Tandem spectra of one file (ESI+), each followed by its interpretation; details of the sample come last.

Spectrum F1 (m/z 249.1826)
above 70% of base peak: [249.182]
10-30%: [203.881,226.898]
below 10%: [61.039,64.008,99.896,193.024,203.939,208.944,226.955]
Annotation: The ion is C14H26NaO2+. Another ion of the same compound would help confirm this. Retention time: 146 s.

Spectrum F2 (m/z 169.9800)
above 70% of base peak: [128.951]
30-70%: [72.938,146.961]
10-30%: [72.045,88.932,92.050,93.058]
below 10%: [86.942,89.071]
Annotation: Reads as inorganic or metal-containing ion. Retention time: 282 s.

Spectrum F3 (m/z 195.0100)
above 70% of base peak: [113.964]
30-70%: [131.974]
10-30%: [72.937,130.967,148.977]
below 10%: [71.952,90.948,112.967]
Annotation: Reads as inorganic or metal-containing ion. Retention time: 385 s.

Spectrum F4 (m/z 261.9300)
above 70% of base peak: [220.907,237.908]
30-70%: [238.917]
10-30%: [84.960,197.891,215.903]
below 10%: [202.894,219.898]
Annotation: Reads as inorganic or metal-containing ion. Retention time: 401 s.

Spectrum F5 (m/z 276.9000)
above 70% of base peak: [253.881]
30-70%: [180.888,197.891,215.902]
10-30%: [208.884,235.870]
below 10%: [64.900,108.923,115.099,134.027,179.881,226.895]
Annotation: Reads as inorganic or metal-containing ion. Retention time: 548 s.

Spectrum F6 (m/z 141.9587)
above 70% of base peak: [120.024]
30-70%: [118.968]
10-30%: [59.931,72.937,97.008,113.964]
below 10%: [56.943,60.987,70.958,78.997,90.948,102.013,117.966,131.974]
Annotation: Reads as inorganic or metal-containing ion. Retention time: 586 s.

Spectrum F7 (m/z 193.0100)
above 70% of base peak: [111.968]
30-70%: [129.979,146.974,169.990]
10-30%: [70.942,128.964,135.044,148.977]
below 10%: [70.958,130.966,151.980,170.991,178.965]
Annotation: Reads as inorganic or metal-containing ion. Retention time: 623 s.

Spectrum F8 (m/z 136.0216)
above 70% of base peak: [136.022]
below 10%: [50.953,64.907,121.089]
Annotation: Ion formula probably C7H6NS+. Retention time: 723 s.

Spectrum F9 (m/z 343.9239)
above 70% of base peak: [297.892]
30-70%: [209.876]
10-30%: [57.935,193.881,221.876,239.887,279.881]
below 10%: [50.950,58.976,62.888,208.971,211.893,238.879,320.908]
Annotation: Reads as inorganic or metal-containing ion. Retention time: 833 s.

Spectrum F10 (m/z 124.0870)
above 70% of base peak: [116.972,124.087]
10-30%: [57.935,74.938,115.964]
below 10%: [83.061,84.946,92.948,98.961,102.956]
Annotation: Reads as inorganic or metal-containing ion. Retention time: 835 s.

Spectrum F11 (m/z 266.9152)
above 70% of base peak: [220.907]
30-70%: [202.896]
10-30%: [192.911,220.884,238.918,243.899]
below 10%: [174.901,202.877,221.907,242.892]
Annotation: Reads as inorganic or metal-containing ion. Retention time: 844 s.

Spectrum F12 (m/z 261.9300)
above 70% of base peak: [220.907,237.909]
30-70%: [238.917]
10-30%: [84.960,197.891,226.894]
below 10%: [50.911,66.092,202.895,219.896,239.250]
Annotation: Reads as inorganic or metal-containing ion. Retention time: 877 s.

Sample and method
Acquired on: Q Exactive
Run type: blank
Method: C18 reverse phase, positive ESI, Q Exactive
Dataset: ABX 3D Mouse Plates 17-21
